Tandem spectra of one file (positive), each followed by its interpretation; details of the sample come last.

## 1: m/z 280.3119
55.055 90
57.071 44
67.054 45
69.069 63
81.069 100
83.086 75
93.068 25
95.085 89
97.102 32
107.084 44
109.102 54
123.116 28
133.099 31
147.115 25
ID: Small ions: 69.069 C5H9+, 57.071 C4H9+, 55.055 C4H7+. It comes off at 27.3 min.

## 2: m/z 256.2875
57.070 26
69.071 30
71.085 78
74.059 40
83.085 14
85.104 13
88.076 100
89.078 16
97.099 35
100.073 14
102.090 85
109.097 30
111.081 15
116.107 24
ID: Not annotated. It comes off at 27.3 min.

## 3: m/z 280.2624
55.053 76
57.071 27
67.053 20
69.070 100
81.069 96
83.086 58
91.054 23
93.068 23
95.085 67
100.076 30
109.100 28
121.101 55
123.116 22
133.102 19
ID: Ion formula C18H34NO+; adduct and structure open. Class: Fatty Acyls. It comes off at 27.3 min.
Annotated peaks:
  m/z 55.053 C4H7+
  m/z 57.071 C4H9+
  m/z 67.053 C5H7+
  m/z 69.070 C5H9+
  m/z 81.069 C6H9+
  m/z 83.086 C6H11+
  m/z 91.054 C7H7+
  m/z 95.085 C7H11+
  m/z 100.076 C5H10NO+
  m/z 109.100 C8H13+
  m/z 121.101 C9H13+
  m/z 123.116 C9H15+
  m/z 133.102 C10H13+

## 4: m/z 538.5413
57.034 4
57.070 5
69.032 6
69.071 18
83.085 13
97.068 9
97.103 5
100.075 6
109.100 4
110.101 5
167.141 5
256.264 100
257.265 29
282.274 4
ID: Tentative composition C34H69N2O2+. What was isolated is the M+1 isotope of that ion. It comes off at 27.4 min.

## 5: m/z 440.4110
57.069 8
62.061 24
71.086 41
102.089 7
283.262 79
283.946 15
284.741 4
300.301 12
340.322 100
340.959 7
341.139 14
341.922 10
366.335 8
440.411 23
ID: Candidate ion formulas, none certain: C27H54NO3+, score 0.84. The first would be C27H53NO3 as [M+H]+. Under C27H54NO3+: fragments: 366.335 C23H44NO2+, 340.322 C21H42NO2+, 283.262 C18H35O2+, 71.086 C5H11+, 62.061 C2H8NO+, 57.069 C4H9+. It comes off at 27.2 min.

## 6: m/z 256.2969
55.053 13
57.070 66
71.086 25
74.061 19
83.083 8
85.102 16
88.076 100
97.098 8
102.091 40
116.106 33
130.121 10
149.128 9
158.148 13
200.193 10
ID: Ion formula C17H38N+; adduct and structure open. It comes off at 27.4 min.

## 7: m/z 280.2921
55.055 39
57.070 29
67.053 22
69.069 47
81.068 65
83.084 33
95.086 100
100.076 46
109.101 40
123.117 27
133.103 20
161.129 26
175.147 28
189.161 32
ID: Small ions: 69.069 C5H9+, 57.070 C4H9+, 55.055 C4H7+. It comes off at 27.4 min.

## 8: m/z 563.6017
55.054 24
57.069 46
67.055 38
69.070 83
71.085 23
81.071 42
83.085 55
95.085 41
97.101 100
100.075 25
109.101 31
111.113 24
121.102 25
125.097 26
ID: Small ions: 121.102 C9H13+, 97.101 C7H13+, 83.085 C6H11+, 81.071 C6H9+, 71.085 C5H11+, 69.070 C5H9+, 67.055 C5H7+, 57.069 C4H9+, 55.054 C4H7+. It comes off at 27.4 min.

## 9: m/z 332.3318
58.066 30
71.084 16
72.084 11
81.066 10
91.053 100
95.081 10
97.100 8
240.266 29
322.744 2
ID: Candidate ion formulas, none certain: C23H42N+, score 0.84. Under C23H42N+: fragment formulas: 240.266 C16H34N+, 97.100 C7H13+, 91.053 C7H7+, 71.084 C5H11+, 58.066 C3H8N+. It comes off at 27.3 min.

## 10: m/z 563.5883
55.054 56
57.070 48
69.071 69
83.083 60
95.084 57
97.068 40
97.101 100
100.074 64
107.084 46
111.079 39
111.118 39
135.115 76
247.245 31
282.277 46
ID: Small ions: 111.118 C8H15+, 97.101 C7H13+, 69.071 C5H9+, 57.070 C4H9+, 55.054 C4H7+. Candidate ion formulas, none certain: C37H75N2O+, score 0.18. It comes off at 27.4 min.

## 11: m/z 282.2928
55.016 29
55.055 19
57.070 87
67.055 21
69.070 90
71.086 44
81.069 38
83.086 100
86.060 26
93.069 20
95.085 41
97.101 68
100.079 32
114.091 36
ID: Small ions: 97.101 C7H13+, 83.086 C6H11+, 71.086 C5H11+, 69.070 C5H9+, 57.070 C4H9+, 55.055 C4H7+, 55.016 C3H3O+. It comes off at 27.4 min.

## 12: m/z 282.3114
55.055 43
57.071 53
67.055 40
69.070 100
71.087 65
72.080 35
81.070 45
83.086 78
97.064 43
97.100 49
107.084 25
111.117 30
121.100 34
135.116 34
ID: Small ions: 97.100 C7H13+, 72.080 C4H10N+, 71.087 C5H11+, 69.070 C5H9+, 67.055 C5H7+, 57.071 C4H9+, 55.055 C4H7+. It comes off at 27.4 min.

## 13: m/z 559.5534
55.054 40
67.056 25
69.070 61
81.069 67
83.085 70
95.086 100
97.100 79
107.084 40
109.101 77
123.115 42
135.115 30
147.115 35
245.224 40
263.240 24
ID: Small ions: 97.100 C7H13+, 83.085 C6H11+, 69.070 C5H9+, 67.056 C5H7+, 55.054 C4H7+. Candidate ion formulas, none certain: C37H71N2O+, score 0.09. It comes off at 27.3 min.

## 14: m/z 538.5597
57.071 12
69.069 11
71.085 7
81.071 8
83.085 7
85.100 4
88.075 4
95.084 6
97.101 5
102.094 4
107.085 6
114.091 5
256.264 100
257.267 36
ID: Small ions: 83.085 C6H11+, 81.071 C6H9+, 71.085 C5H11+, 69.069 C5H9+, 57.071 C4H9+. It comes off at 27.5 min.

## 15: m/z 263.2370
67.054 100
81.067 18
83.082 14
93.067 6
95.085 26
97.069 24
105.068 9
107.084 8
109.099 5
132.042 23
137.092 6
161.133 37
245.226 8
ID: Likely formula C18H30O ([M+H]+, ion C18H31O+). It comes off at 27.1 min.
Annotated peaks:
  m/z 67.054 C5H7+
  m/z 95.085 C7H11+
  m/z 107.084 C8H11+
  m/z 161.133 C12H17+
  m/z 245.226 C18H29+ loss of H2O

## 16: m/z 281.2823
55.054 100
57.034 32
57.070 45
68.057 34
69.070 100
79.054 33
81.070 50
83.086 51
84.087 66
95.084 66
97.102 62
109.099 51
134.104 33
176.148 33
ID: Small ions: 97.102 C7H13+, 83.086 C6H11+, 69.070 C5H9+, 57.070 C4H9+, 57.034 C3H5O+, 55.054 C4H7+. It comes off at 27.2 min.

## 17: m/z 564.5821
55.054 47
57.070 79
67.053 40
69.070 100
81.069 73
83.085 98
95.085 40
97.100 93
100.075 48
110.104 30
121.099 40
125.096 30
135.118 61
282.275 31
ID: Small ions: 135.118 C10H15+, 97.100 C7H13+, 83.085 C6H11+, 69.070 C5H9+, 57.070 C4H9+, 55.054 C4H7+. Candidate ion formulas, none certain: C36H74N3O+, score 0.09. It comes off at 27.5 min.

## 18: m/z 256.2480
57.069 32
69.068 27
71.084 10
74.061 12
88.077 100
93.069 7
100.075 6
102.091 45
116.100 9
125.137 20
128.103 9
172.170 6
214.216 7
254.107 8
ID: Not annotated. It comes off at 27.3 min.

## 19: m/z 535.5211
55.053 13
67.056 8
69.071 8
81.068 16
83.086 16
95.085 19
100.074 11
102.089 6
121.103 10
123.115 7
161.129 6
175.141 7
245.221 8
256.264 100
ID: Small ions: 121.103 C9H13+, 83.086 C6H11+, 69.071 C5H9+, 67.056 C5H7+, 55.053 C4H7+. Candidate ion formulas, none certain: C34H67N2O2+, score 0.34. It comes off at 27.2 min.

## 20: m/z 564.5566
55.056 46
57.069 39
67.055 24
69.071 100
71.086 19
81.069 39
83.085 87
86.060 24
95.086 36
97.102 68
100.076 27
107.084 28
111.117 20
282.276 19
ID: Small ions: 111.117 C8H15+, 97.102 C7H13+, 86.060 C4H8NO+, 83.085 C6H11+, 71.086 C5H11+, 69.071 C5H9+, 57.069 C4H9+, 55.056 C4H7+. Candidate ion formulas, none certain: C40H70N+, score 0.12. It comes off at 27.4 min.

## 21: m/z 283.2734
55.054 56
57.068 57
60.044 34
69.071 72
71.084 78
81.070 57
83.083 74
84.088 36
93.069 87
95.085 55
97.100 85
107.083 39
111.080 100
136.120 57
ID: Small ions: 97.100 C7H13+, 71.084 C5H11+, 69.071 C5H9+, 60.044 C2H6NO+, 57.068 C4H9+, 55.054 C4H7+. Candidate ion formulas, none certain: C17H35N2O+, score 0.35. It comes off at 27.4 min.

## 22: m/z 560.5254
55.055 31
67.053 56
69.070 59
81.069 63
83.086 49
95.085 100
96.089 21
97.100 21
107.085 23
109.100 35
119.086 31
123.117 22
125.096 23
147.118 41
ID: Small ions: 97.100 C7H13+, 83.086 C6H11+, 69.070 C5H9+, 55.055 C4H7+. Candidate ion formulas, none certain: C33H70NO5+, score 0.45. It comes off at 27.1 min.

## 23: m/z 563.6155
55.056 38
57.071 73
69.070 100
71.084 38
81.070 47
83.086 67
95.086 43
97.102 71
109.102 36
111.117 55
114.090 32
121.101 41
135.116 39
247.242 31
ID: Small ions: 111.117 C8H15+, 109.102 C8H13+, 97.102 C7H13+, 95.086 C7H11+, 83.086 C6H11+, 81.070 C6H9+, 71.084 C5H11+, 69.070 C5H9+, 57.071 C4H9+, 55.056 C4H7+. It comes off at 27.5 min.

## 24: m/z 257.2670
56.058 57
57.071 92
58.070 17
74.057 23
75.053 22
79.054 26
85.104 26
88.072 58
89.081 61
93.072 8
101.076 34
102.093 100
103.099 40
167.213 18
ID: Small ions: 57.071 C4H9+. It comes off at 27.3 min.

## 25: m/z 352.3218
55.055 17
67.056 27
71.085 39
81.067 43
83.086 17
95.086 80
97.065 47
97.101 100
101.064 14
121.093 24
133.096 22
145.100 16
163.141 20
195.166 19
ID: Tentative composition C22H42NO2+. It comes off at 27.3 min.
Annotated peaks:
  m/z 55.055 C4H7+
  m/z 67.056 C5H7+
  m/z 71.085 C5H11+
  m/z 83.086 C6H11+
  m/z 95.086 C7H11+
  m/z 97.065 C6H9O+
  m/z 97.101 C7H13+
  m/z 145.100 C11H13+

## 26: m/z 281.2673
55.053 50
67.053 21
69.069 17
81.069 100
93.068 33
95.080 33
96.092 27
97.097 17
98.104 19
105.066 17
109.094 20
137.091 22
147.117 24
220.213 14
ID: Ion formula C18H34NO+; adduct and structure open. Class: Fatty Acyls. What was isolated is the M+1 isotope of that ion. It comes off at 27.4 min.

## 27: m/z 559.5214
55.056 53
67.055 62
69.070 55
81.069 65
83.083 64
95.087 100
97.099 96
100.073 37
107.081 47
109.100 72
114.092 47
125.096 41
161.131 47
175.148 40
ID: A weak lead: FA 18:2 amide, C18H33NO, [2M+H]+. Another ion of the same compound would help confirm this. It comes off at 27.3 min.
Annotated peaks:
  m/z 55.056 C4H7+
  m/z 67.055 C5H7+
  m/z 69.070 C5H9+
  m/z 81.069 C6H9+
  m/z 95.087 C7H11+
  m/z 97.099 C7H13+
  m/z 107.081 C3H11N2O2+
  m/z 109.100 C8H13+
  m/z 114.092 C6H12NO+
  m/z 125.096 C8H13O+
  m/z 161.131 C12H17+
  m/z 175.148 C13H19+

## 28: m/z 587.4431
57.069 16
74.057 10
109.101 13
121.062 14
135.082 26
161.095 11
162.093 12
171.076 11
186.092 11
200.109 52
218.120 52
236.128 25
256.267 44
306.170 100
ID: Small ions: 57.069 C4H9+. Candidate ion formulas, none certain: C35H59N2O5+, score 0.34. It comes off at 27.3 min.

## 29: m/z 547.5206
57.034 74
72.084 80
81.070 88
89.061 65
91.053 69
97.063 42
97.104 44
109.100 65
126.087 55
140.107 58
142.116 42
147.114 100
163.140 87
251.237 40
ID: Small ions: 89.061 C4H9O2+, 57.034 C3H5O+. Commonly read as 89.061 (polyethylene glycol unit), though other structures fit. It comes off at 27.3 min.

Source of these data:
Sample origin: Streptomyces sp.
Acquired on: 6530A Q-TOF LC/MS
Preparation in this study: Bacterial extracts at 300 ng/uL, 2 uL injection, reverse phase C18 LC, positive electrospray ionization on an Agilent 6530A Q-TOF.
Run details: latitude and longitude as deposited: 26.59 N, 102.03 W; strain: CC228A
Data set: Mexican Actinobacterial Isolates
Accession: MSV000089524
